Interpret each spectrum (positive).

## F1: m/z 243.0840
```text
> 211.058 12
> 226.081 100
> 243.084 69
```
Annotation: Best ion formula, uncertain: C15H15OS+. (p = 0.84). Retention time: 4.2 min.
Peak assignments: 211.058: C14H11S+ (CH4O lost); 226.081: C15H14S+•; 243.084: C15H15OS+ precursor
Candidates for C15H14OS [M+H]+, with the chance of each: 2-ethyl-8-methyldibenzothiophene 5-oxide, CCc1ccc2c(c1)-c1cc(C)ccc1S2=O 0.15; 9,9-dimethylthioxanthene 10-oxide, CC1(C)c2ccccc2S(=O)c2ccccc21 0.11; 3-ethyl-7-methyldibenzothiophene 5-oxide, CCc1ccc2c(c1)S(=O)c1cc(C)ccc1-2 0.04; none of these 0.70

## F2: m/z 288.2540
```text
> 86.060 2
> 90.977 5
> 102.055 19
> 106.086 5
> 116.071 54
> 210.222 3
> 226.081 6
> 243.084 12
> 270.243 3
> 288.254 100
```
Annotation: Tentatively 2-(dodecylamino)-3-hydroxybutanoic acid, CCCCCCCCCCCCNC(C(=O)O)C(C)O or a related isomer (C16H33NO3, [M+H]+). (p = 0.57). Retention time: 4.2 min.
Peak assignments: 86.060: C4H8NO+; 102.055: C4H8NO2+; 106.086: C4H12NO2+; 116.071: C5H10NO2+; 210.222: C14H28N+ (C2H6O3 lost); 270.243: C16H32NO2+ (H2O lost); 288.254: C16H34NO3+ precursor
Candidates for C16H33NO3 [M+H]+, with the chance of each: 2-(dodecylamino)-3-hydroxybutanoic acid, CCCCCCCCCCCCNC(C(=O)O)C(C)O 0.57; none of these 0.43

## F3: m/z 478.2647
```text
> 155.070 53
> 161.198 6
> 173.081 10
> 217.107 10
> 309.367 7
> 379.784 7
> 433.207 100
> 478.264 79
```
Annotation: Neutral losses: C2H7N to 433.207. Candidate ion formulas, none certain: C22H40NO10+ (75% of fragment height). Assuming C22H40NO10+: main product ions: 433.207 C20H33O10+, 217.107 C10H17O5+, 173.081 C8H13O4+, 155.070 C8H11O3+. Retention time: 3.6 min.

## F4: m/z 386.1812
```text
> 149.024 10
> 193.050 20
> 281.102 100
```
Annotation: Best ion formula, uncertain: C18H28NO8+. (p = 0.74). Retention time: 3.8 min.
Peak assignments: 149.024: C8H5O3+; 193.050: C10H9O4+; 281.102: C14H17O6+
Candidates for C18H24O8 [M+NH4]+, with the chance of each: O=C1OCCOCCOCCOCCOCCOC(=O)c2cccc1c2 0.12; none of these 0.88

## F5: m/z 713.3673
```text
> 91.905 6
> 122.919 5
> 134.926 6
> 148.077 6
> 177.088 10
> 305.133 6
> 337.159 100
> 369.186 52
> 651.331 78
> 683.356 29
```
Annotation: Neutral losses: CH2O to 683.356. Candidate ion formulas, none certain: C41H54NaO9+ (73% of fragment height). Retention time: 4.1 min.

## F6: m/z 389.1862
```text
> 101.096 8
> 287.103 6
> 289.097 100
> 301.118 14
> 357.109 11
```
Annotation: Best ion formula, uncertain: C24H25N2O3+. (p = 0.66). Retention time: 4.0 min.
Peak assignments: 101.096: C6H13O+; 289.097: C18H13N2O2+

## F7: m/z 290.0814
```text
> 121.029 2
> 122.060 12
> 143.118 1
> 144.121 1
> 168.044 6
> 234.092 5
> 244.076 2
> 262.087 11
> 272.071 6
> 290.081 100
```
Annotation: Ion C18H12NO3+, likely [M+H]+ of C18H11NO3; structure open. (p = 0.90). Retention time: 4.1 min.
Peak assignments: 121.029: C7H5O2+; 168.044: C11H6NO+; 234.092: C16H12NO+ (C2O2 lost); 244.076: C17H10NO+ (CH2O2 lost); 262.087: C17H12NO2+ (CO lost); 272.071: C18H10NO2+ (H2O lost); 290.081: C18H12NO3+ precursor

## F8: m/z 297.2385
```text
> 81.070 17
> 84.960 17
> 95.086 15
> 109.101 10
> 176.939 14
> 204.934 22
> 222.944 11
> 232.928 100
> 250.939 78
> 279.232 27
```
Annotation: By mass alone: 95.086 C7H11+, 81.070 C6H9+. Retention time: 4.1 min.

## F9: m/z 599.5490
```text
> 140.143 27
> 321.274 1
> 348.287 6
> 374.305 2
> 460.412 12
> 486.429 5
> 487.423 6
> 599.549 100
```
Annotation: Ion C35H67N8+, likely [M+H]+ of C35H66N8; structure open. Likely class: Organonitrogen compounds. (p = 0.88). Retention time: 3.4 min.
Peak assignments: 140.143: C9H18N+; 348.287: C18H34N7+; 460.412: C26H50N7+; 486.429: C28H52N7+; 487.423: C27H51N8+; 599.549: C35H67N8+ precursor
Candidates for C35H66N8 [M+H]+, with the chance of each: CC(C)(C)CC(C)(C)Nc1nc2nc(n1)N(C1CC(C)(C)NC(C)(C)C1)CCCCCCN2C1CC(C)(C)NC(C)(C)C1 0.25; Cc1nc(NC2CCCCC2)nc(N(CCCCCCN(C)C2CC(C)(C)NC(C)(C)C2)C2CC(C)(C)NC(C)(C)C2)n1 0.06; none of these 0.69

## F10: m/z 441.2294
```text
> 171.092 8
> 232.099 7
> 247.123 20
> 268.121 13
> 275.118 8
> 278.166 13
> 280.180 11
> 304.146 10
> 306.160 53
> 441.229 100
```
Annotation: Best ion formula, uncertain: C27H29N4O2+. (p = 0.57). Retention time: 3.4 min.
Peak assignments: 171.092: C11H11N2+; 232.099: C16H12N2+•; 247.123: C17H15N2+; 268.121: C16H16N2O2+•; 275.118: C18H15N2O+; 278.166: C18H20N3+; 280.180: C18H22N3+; 304.146: C19H18N3O+; 306.160: C19H20N3O+; 441.229: C27H29N4O2+ precursor

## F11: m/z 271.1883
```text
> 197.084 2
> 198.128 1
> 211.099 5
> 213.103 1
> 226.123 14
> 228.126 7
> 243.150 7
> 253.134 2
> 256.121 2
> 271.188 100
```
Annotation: The ion is C13H28NaO4+. Another ion of the same compound would help confirm this. Retention time: 3.8 min.

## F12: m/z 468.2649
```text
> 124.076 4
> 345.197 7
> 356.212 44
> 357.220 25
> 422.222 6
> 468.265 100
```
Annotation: Neutral losses: C2H6O to 422.222. Candidate ion formulas, none certain: C30H34N3O2+ (80% of fragment height). The first would be C30H33N3O2 as [M+H]+. Assuming C30H34N3O2+: fragments: 422.222 C28H28N3O+, 356.212 C24H26N3+, 345.197 C23H25N2O+, 124.076 C7H10NO+. Retention time: 3.7 min.

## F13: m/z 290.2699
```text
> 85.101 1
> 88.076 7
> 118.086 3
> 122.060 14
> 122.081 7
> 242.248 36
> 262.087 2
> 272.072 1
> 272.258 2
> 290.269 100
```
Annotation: Ion C16H36NO3+, likely [M+H]+ of C16H35NO3; structure open. (p = 0.77). Retention time: 4.2 min.
Peak assignments: 88.076: C4H10NO+; 118.086: C5H12NO2+; 122.081: C4H12NO3+; 242.248: C15H32NO+ (CH4O2 lost); 272.258: C16H34NO2+ (H2O lost); 290.269: C16H36NO3+ precursor
Candidates for C16H35NO3 [M+H]+, with the chance of each: N,N-bis(2-hydroxyethyl)dodecan-1-amine oxide, CCCCCCCCCCCC[N+]([O-])(CCO)CCO 0.30; none of these 0.70

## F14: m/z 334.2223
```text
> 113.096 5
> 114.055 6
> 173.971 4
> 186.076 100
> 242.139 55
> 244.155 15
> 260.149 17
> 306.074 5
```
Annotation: By mass alone: 114.055 C5H8NO2+, 113.096 C7H13O+. Retention time: 3.7 min.

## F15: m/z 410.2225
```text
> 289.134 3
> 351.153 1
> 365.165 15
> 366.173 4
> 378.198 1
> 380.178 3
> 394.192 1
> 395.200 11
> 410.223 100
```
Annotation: Best ion formula, uncertain: C27H28N3O+. (p = 0.78). Retention time: 3.4 min.
Peak assignments: 289.134: C19H17N2O+; 365.165: C25H21N2O+ (C2H7N lost); 366.173: C25H22N2O+•; 378.198: C26H24N3+ (CH4O lost); 394.192: C26H24N3O+ (CH4 lost); 395.200: C26H25N3O+•; 410.223: C27H28N3O+ precursor

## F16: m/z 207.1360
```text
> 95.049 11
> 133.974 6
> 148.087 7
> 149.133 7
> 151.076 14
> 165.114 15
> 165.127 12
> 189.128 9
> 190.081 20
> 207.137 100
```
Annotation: Best ion formula, uncertain: C11H20NaO2+. Retention time: 3.6 min.

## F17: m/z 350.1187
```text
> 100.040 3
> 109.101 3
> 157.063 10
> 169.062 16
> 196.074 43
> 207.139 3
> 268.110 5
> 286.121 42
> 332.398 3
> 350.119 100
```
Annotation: By mass alone: 109.101 C8H13+. Candidate ion formulas, none certain: C19H21NNaO2S+ (88% of fragment height). Retention time: 3.8 min.

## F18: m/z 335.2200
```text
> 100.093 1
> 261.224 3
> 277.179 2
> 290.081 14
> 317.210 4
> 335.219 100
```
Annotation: Best ion formula, uncertain: C18H32NaO4+. Another ion of the same compound would help confirm this. Retention time: 4.2 min.

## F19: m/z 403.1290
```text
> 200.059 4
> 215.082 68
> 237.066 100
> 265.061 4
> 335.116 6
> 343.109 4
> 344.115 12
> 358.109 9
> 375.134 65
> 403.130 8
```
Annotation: Best ion formula, uncertain: C23H19N2O5+. (p = 0.70). Retention time: 4.3 min.
Peak assignments: 215.082: C12H11N2O2+; 237.066: C14H9N2O2+; 265.061: C15H9N2O3+; 343.109: C21H15N2O3+ (C2H4O2 lost); 344.115: C21H16N2O3+•; 358.109: C22H16NO4+ (CH3NO lost); 375.134: C22H19N2O4+ (CO lost); 403.130: C23H19N2O5+ precursor

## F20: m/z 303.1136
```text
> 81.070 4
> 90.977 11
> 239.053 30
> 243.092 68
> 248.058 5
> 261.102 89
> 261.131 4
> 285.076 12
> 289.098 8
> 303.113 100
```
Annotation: Neutral losses: C2H2O to 261.102, C2H4O2 to 243.092. Retention time: 4.2 min.

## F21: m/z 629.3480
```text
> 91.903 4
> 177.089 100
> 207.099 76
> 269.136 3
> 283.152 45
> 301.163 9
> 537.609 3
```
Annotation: No confident match or formula. Retention time: 4.2 min.

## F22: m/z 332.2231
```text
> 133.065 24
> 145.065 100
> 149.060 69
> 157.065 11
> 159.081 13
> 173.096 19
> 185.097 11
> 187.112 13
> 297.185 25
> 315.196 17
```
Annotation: Best ion formula, uncertain: C20H30NO3+. (p = 0.69). Retention time: 4.2 min.
Peak assignments: 133.065: C9H9O+; 145.065: C10H9O+; 149.060: C9H9O2+; 157.065: C11H9O+; 159.081: C11H11O+; 173.096: C12H13O+; 185.097: C13H13O+; 187.112: C13H15O+; 297.185: C20H25O2+ (H2O + NH3 lost); 315.196: C20H27O3+ (NH3 lost)

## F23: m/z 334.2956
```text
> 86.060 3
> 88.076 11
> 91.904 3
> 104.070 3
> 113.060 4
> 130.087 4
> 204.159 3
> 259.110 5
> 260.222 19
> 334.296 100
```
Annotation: Ion C18H40NO4+, likely [M+H]+ of C18H39NO4; structure open. (p = 0.89). Retention time: 4.0 min.
Peak assignments: 86.060: C4H8NO+; 88.076: C4H10NO+; 104.070: C4H10NO2+; 113.060: C6H9O2+; 130.087: C6H12NO2+; 204.159: C10H22NO3+; 260.222: C14H30NO3+ (C4H10O lost); 334.296: C18H40NO4+ precursor

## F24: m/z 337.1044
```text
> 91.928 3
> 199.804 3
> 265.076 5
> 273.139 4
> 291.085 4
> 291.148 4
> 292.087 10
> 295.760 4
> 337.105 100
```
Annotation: The ion is C18H18NaO5+. Another ion of the same compound would help confirm this. Retention time: 3.8 min.

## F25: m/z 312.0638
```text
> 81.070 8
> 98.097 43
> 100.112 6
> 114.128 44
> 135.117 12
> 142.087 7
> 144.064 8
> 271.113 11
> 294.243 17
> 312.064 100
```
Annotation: The ion is C18H11NNaO3+. Another ion of the same compound would help confirm this. Retention time: 4.1 min.

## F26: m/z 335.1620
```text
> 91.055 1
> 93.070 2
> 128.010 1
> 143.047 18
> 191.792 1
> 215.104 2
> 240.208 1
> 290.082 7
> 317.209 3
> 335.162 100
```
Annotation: [M+Na]+ of C20H24O3; best candidate, uncertain: trenbolone acetate, CC(=O)OC1CCC2C3CCC4=CC(=O)CCC4=C3C=CC12C. (p = 0.53). Retention time: 4.2 min.
Peak assignments: 91.055: C7H7+; 93.070: C7H9+; 143.047: C8H8NaO+; 215.104: C12H16NaO2+; 335.162: C20H24NaO3+ precursor
Candidates for C20H24O3 [M+Na]+, with the chance of each: trenbolone acetate, CC(=O)OC1CCC2C3CCC4=CC(=O)CCC4=C3C=CC12C 0.53; none of these 0.47

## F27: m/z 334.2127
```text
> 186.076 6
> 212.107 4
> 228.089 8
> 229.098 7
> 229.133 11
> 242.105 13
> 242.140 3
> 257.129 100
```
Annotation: Best ion formula, uncertain: C18H28N3O3+. (p = 0.80). Retention time: 3.6 min.
Peak assignments: 229.133: C14H17N2O+; 257.129: C15H17N2O2+ (C3H11NO lost)

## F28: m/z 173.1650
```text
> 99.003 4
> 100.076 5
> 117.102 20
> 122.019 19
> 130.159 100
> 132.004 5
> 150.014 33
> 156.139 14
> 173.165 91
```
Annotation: [M+H]+ of C9H20N2O; best candidate, uncertain: 1,1-dibutylurea, CCCCN(CCCC)C(N)=O. (p = 0.52). Retention time: 3.6 min.
Peak assignments: 100.076: C5H10NO+ (C4H11N lost); 117.102: C5H13N2O+ (C4H8 lost); 130.159: C8H20N+ (HNCO lost); 156.139: C9H18NO+ (NH3 lost); 173.165: C9H21N2O+ precursor
Candidates for C9H20N2O [M+H]+, with the chance of each: 1,1-dibutylurea, CCCCN(CCCC)C(N)=O 0.52; none of these 0.48

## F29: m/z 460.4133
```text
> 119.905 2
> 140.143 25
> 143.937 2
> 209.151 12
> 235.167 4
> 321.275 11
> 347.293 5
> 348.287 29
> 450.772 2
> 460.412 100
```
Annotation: By mass alone: 140.143 C9H18N+. Retention time: 3.4 min.

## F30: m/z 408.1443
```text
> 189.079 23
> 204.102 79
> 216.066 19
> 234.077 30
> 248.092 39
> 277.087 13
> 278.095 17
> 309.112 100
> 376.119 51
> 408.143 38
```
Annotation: Ion C23H22NO6+, likely [M+H]+ of C23H21NO6; structure open. (p = 0.74). Retention time: 4.2 min.
Peak assignments: 189.079: C11H11NO2+•; 204.102: C12H14NO2+; 216.066: C12H10NO3+; 234.077: C12H12NO4+; 248.092: C13H14NO4+; 277.087: C18H13O3+; 278.095: C18H14O3+•; 309.112: C19H17O4+ (C4H5NO2 lost); 376.119: C22H18NO5+ (CH4O lost); 408.143: C23H22NO6+ precursor

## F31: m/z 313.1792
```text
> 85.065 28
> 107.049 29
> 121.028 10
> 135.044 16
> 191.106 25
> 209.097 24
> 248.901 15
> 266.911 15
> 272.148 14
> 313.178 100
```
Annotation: Candidate ion formulas, none certain: C20H25O3+ (53% of fragment height). Assuming C20H25O3+: assigned ions: 209.097 C15H13O+, 191.106 C12H15O2+, 135.044 C8H7O2+, 121.028 C7H5O2+, 107.049 C7H7O+, 85.065 C5H9O+. Retention time: 4.2 min.

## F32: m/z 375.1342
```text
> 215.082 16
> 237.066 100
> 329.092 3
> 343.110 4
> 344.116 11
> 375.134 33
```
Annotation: Ion C22H19N2O4+, likely [M+H]+ of C22H18N2O4; structure open. (p = 0.71). Retention time: 4.3 min.
Peak assignments: 215.082: C12H11N2O2+; 237.066: C14H9N2O2+; 344.116: C21H16N2O3+•; 375.134: C22H19N2O4+ precursor

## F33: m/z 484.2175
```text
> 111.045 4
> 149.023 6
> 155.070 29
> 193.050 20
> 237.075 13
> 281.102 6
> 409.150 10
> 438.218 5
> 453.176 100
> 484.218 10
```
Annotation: Neutral losses: CH5N to 453.176. Candidate ion formulas, none certain: C23H34NO10+ (87% of fragment height). Assuming C23H34NO10+: assigned ions: 453.176 C22H29O10+, 409.150 C20H25O9+, 281.102 C14H17O6+, 237.075 C12H13O5+, 193.050 C10H9O4+, 155.070 C8H11O3+, 149.023 C8H5O3+. Retention time: 3.9 min.

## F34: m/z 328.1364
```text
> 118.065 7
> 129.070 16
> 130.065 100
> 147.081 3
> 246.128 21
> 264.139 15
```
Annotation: Candidate ion formulas, none certain: C19H22NO2S+ (96% of fragment height). The first would be C19H21NO2S as [M+H]+. Assuming C19H22NO2S+: main product ions: 264.139 C18H18NO+, 246.128 C18H16N+, 130.065 C9H8N+, 129.070 C10H9+, 118.065 C8H8N+. Retention time: 3.7 min.

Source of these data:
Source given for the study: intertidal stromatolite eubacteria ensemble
Mass spectrometer: Q Exactive
Preparation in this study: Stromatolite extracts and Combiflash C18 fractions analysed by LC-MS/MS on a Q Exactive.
Setting: intertidal pool
Study: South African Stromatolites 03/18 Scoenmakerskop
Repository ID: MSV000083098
